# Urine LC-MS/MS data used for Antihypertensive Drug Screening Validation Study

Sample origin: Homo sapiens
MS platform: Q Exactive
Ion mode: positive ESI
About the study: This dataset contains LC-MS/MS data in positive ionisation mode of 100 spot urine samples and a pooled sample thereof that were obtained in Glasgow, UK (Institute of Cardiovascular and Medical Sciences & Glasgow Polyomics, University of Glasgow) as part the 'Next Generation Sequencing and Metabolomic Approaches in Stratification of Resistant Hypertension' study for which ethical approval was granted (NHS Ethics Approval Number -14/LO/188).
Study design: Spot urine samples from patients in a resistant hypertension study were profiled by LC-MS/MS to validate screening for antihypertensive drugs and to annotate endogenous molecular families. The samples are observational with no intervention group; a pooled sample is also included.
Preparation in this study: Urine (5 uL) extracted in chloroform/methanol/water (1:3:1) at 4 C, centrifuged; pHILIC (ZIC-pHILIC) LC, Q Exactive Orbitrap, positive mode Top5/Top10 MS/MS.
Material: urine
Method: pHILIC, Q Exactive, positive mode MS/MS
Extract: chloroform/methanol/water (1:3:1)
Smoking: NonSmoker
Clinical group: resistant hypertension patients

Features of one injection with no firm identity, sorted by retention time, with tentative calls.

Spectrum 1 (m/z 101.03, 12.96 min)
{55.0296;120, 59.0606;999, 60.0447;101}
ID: Formula: undetermined. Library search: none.

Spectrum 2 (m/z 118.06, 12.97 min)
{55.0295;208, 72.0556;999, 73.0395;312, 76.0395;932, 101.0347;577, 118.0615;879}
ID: By mass alone: 101.0347 C3H5N2O2+, 76.0395 C2H6NO2+, 72.0556 C2H6N3+. Formula: undetermined. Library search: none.

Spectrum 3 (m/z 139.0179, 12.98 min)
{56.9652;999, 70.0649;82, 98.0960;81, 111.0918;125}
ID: Reads as inorganic or metal-containing ion.

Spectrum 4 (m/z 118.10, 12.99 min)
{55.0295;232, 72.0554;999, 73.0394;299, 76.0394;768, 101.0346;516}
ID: Formula: undetermined. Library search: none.

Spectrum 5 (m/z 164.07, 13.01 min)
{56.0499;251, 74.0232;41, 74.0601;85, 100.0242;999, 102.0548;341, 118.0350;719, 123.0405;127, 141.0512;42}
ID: By mass alone: 102.0548 C4H8NO2+, 74.0601 C3H8NO+, 56.0499 C3H6N+. Formula: undetermined. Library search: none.

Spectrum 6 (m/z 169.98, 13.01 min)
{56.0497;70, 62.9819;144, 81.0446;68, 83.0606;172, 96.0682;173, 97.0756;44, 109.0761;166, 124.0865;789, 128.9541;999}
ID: Formula: undetermined. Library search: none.

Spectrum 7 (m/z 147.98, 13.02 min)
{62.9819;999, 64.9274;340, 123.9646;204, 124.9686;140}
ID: Reads as inorganic or metal-containing ion.

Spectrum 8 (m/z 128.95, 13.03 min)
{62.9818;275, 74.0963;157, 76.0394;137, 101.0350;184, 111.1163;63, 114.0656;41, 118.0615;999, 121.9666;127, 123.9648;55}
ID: Formula: undetermined. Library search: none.
